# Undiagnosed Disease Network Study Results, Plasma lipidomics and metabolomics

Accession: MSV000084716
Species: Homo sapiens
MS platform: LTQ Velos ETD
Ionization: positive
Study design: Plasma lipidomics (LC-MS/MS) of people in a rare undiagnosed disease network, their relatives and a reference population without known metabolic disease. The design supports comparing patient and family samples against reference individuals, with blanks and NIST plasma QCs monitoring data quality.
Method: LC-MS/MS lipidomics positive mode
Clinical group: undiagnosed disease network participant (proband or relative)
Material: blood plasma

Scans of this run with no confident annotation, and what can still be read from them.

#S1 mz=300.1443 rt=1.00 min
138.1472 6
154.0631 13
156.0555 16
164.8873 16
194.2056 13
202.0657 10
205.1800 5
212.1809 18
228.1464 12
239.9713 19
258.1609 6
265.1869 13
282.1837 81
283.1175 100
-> Precursor loses NH3 to 283.1175. Small ions: 156.0555 C9H6N3+. No confident formula. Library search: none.

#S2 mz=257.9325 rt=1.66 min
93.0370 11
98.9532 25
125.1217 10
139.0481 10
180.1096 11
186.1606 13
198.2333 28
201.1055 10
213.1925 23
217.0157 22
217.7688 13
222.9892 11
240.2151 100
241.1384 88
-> Likely inorganic or metal-containing ion. A better scan would help confirm this.

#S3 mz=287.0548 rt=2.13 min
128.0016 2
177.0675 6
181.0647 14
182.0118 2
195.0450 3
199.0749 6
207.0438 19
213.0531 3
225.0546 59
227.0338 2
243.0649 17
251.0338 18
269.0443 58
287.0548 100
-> Precursor loses H2O to 269.0443, 2 H2O to 251.0338, CO2 to 243.0649. Formula candidates: C15H11O6+, score 0.82. The first would be C15H10O6 as [M+H]+. If C15H11O6+: fragments: 269.0443 C15H9O5+, 243.0649 C14H11O4+, 225.0546 C14H9O3+, 199.0749 C13H11O2+, 181.0647 C13H9O+. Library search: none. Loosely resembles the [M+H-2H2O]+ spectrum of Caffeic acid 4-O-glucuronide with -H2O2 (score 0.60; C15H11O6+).

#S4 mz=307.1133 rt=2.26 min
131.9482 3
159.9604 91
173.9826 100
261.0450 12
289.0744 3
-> The ion is C11H19N2O8+. A better scan would help confirm this. Some main peaks are unassigned, so the spectrum may be mixed.

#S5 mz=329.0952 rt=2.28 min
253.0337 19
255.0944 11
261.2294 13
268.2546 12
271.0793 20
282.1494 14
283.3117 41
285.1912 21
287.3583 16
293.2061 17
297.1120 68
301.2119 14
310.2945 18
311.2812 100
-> Precursor loses C2H2O3 to 255.0944. No confident formula. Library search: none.

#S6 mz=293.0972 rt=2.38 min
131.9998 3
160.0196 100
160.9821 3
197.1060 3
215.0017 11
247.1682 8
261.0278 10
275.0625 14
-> The ion is C10H17N2O8+. A better scan would help confirm this. Some main peaks are unassigned, so the spectrum may be mixed.

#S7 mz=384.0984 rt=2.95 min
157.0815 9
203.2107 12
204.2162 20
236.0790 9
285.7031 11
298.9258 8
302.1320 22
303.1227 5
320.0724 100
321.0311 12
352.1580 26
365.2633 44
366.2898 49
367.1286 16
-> The ion is C17H19N3NaO4S+. A better scan would help confirm this.

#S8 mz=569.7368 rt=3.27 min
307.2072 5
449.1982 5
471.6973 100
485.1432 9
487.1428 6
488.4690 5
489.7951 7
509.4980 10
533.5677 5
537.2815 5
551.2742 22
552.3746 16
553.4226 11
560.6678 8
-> Likely inorganic or metal-containing ion. A better scan would help confirm this.
